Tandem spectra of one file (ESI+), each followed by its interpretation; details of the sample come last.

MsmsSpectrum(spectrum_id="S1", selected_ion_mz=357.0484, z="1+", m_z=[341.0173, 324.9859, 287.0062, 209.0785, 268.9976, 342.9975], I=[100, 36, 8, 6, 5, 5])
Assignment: Reads as siloxane background ion. Confidence 0.95. RT = 682 s

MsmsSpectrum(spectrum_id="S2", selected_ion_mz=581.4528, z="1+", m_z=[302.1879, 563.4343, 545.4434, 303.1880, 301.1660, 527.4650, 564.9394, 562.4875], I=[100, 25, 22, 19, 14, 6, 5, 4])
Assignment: Tentative composition C36H62NaO4+. This ion alone may not settle the call. Confidence 0.76. RT = 689 s.
Peaks: 302.1879 C19H26O3+•

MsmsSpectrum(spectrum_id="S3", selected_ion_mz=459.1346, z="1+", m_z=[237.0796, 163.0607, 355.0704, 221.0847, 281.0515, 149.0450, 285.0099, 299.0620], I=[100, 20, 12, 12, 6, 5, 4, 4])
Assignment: Tentative formulas, best first: C17H31O10S2+ (score 0.12, explains 96%). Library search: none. RT = 720 s

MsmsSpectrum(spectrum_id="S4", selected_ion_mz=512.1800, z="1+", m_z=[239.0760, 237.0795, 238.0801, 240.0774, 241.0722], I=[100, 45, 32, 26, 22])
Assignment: Formula: undetermined. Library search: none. RT = 721 s

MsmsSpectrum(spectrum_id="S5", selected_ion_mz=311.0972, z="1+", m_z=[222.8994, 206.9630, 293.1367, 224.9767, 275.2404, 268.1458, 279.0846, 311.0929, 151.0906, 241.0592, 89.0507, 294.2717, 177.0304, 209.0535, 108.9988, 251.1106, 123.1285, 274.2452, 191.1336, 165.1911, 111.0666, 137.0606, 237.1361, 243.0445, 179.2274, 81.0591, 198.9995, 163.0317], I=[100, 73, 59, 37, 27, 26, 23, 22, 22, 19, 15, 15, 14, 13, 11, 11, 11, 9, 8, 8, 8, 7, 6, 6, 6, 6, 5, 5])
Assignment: Reads as siloxane background ion. This scan alone may not settle the call. Confidence 0.93. RT = 725 s

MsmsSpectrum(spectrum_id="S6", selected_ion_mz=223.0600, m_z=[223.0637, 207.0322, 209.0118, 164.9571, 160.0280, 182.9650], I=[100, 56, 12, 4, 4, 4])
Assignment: Reads as siloxane background ion. Confidence 0.95. RT = 730 s

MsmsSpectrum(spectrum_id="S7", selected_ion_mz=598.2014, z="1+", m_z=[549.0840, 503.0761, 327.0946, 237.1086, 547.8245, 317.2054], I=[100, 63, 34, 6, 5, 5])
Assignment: Reads as siloxane background ion. This scan alone may not settle the call. Confidence 0.93. RT = 736 s

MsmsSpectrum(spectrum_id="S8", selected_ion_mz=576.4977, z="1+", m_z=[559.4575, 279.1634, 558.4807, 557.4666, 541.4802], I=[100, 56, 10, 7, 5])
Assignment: Tentative composition C36H66NO4+. This scan alone may not settle the call. RT = 754 s

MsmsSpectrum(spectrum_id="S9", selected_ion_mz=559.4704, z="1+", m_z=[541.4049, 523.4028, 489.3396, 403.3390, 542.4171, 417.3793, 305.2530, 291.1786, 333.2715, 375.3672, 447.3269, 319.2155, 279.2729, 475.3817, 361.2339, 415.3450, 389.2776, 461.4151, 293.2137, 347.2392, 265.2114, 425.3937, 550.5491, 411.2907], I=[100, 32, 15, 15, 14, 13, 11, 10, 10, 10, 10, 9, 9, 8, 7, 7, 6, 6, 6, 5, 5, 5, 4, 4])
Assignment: Tentative composition C36H63O4+. This scan alone may not settle the call. Much of the strong signal is not assigned to this ion. RT = 765 s

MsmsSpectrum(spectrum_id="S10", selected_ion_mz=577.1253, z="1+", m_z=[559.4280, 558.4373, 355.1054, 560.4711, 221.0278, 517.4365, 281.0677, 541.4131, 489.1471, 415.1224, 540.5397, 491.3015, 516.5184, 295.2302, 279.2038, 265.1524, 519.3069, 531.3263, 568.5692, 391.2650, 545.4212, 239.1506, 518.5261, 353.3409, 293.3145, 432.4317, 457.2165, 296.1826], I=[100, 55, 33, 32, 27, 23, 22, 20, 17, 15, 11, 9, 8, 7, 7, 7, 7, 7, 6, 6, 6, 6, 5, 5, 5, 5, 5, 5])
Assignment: Reads as siloxane background ion. This scan alone may not settle the call. Confidence 0.93. RT = 787 s

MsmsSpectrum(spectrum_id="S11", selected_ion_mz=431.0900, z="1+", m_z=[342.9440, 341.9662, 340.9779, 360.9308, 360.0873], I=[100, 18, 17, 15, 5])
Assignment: Reads as inorganic or metal-containing ion. Confidence 0.65. RT = 794 s

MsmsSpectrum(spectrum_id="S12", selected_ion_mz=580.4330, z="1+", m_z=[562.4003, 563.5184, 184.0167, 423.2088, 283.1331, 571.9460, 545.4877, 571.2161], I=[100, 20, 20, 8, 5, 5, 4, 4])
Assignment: Tentative composition C30H63NO7P+. Confidence 0.56. RT = 803 s.
Peaks: 184.0167 C7H7NO3P+

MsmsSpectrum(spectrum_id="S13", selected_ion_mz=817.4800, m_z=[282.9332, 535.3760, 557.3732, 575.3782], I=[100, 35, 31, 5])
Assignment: The ion is C40H75NaO13P+. This scan alone may not settle the call. Much of the strong signal is not assigned to this ion. RT = 822 s

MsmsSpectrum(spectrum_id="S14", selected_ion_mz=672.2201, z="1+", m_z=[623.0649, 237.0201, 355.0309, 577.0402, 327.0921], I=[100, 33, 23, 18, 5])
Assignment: Reads as siloxane background ion. This scan alone may not settle the call. Confidence 0.93. RT = 832 s

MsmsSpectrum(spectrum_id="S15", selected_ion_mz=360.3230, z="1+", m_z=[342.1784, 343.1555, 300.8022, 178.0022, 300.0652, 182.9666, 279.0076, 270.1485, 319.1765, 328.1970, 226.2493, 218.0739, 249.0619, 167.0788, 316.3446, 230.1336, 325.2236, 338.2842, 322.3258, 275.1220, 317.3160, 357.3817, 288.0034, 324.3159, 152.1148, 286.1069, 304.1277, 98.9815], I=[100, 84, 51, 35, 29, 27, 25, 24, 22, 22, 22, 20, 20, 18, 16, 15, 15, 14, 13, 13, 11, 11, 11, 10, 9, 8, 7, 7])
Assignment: The ion is C22H43NNaO+. This ion alone may not settle the call. RT = 834 s

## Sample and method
Organism: Homo sapiens
MS platform: LTQ Velos ETD
Study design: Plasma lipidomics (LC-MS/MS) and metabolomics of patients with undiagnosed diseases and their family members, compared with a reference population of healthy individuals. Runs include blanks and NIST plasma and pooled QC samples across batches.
Method: LC-MS/MS lipidomics, positive mode
Clinical group: undiagnosed disease network participant (proband or relative)
Material: blood plasma
Data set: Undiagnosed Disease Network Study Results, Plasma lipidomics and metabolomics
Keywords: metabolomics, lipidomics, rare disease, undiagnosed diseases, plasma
